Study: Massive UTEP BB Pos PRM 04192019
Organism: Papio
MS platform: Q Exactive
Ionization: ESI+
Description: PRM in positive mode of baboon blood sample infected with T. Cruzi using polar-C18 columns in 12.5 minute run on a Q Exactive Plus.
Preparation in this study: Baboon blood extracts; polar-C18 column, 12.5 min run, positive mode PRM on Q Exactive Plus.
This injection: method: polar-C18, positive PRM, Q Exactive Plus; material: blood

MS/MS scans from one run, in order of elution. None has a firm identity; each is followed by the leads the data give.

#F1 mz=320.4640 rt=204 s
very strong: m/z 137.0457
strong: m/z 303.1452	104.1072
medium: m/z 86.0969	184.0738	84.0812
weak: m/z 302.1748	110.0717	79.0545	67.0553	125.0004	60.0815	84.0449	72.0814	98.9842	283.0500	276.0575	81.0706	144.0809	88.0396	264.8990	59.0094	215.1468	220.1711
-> Low-mass fragments fit 104.1072 C5H14NO+, 88.0396 C3H6NO2+, 86.0969 C5H12N+, 84.0812 C5H10N+, 84.0449 C4H6NO+, 81.0706 C6H9+, 79.0545 C6H7+, 72.0814 C4H10N+, 67.0553 C5H7+, 60.0815 C3H10N+. Commonly read as 104.1072 (choline), 84.0812 (lysine or pipecolate immonium), though other structures fit. No formula scored well. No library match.

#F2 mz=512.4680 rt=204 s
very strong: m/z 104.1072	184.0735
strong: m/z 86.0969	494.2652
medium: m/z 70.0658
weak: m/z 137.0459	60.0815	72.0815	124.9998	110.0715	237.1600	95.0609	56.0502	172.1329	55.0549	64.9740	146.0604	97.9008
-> Low-mass fragments fit 104.1072 C5H14NO+, 95.0609 C5H7N2+, 86.0969 C5H12N+, 72.0815 C4H10N+, 70.0658 C4H8N+, 60.0815 C3H10N+, 56.0502 C3H6N+. Commonly read as 104.1072 (choline), 70.0658 (proline immonium), though other structures fit. No formula scored well. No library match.

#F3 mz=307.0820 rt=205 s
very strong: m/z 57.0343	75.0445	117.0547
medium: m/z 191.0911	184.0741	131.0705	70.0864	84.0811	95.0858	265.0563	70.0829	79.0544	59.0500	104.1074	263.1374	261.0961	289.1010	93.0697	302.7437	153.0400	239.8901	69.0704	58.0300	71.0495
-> Low-mass fragments fit 117.0547 C5H9O3+, 104.1074 C5H14NO+, 95.0858 C7H11+, 84.0811 C5H10N+, 79.0544 C6H7+, 75.0445 C3H7O2+, 69.0704 C5H9+, 59.0500 C3H7O+, 58.0300 C2H4NO+, 57.0343 C3H5O+. Commonly read as 84.0811 (lysine or pipecolate immonium), though other structures fit. No formula scored well. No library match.

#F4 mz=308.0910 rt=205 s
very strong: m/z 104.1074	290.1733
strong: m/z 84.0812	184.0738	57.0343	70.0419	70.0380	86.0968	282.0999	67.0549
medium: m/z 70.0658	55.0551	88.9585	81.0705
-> Low-mass fragments fit 104.1074 C5H14NO+, 86.0968 C5H12N+, 84.0812 C5H10N+, 81.0705 C6H9+, 70.0658 C4H8N+, 67.0549 C5H7+, 57.0343 C3H5O+, 55.0551 C4H7+. Commonly read as 104.1074 (choline), 84.0812 (lysine or pipecolate immonium), 70.0658 (proline immonium), though other structures fit. No formula scored well. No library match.

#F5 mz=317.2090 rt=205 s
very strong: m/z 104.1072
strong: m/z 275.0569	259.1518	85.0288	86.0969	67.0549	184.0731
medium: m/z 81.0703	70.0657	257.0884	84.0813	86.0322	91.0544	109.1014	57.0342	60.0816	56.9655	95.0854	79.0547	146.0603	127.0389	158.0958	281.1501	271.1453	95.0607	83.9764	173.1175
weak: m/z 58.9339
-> Low-mass fragments fit 109.1014 C8H13+, 104.1072 C5H14NO+, 95.0607 C5H7N2+, 91.0544 C7H7+, 86.0969 C5H12N+, 85.0288 C4H5O2+, 84.0813 C5H10N+, 81.0703 C6H9+, 79.0547 C6H7+, 70.0657 C4H8N+, 67.0549 C5H7+, 60.0816 C3H10N+, 57.0342 C3H5O+. Commonly read as 104.1072 (choline), 91.0544 (benzyl or tropylium), 85.0288 (the acylcarnitine marker), though other structures fit. No formula scored well. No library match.

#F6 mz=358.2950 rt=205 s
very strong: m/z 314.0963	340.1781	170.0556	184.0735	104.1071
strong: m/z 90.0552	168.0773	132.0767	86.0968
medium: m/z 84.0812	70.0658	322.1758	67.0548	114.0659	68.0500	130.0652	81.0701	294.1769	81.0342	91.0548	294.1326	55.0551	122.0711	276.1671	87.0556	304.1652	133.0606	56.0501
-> Low-mass fragments fit 104.1071 C5H14NO+, 91.0548 C7H7+, 90.0552 C3H8NO2+, 87.0556 C3H7N2O+, 86.0968 C5H12N+, 84.0812 C5H10N+, 81.0701 C6H9+, 70.0658 C4H8N+, 68.0500 C4H6N+, 67.0548 C5H7+, 56.0501 C3H6N+, 55.0551 C4H7+. Commonly read as 104.1071 (choline), 91.0548 (benzyl or tropylium), 84.0812 (lysine or pipecolate immonium), though other structures fit. No formula scored well. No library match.

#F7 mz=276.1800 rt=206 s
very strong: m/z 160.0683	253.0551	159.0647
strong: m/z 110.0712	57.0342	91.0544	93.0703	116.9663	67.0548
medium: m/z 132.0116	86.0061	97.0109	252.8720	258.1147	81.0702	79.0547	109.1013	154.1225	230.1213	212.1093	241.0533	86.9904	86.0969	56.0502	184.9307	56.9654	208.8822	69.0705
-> Composition C13H26NO5+; not identified further. This scan alone may not settle the call.

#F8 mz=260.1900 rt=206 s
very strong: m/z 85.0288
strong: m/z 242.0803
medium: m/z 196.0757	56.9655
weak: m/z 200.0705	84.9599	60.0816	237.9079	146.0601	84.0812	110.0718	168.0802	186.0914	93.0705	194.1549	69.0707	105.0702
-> Low-mass fragments fit 84.0812 C5H10N+, 60.0816 C3H10N+. No formula scored well. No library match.
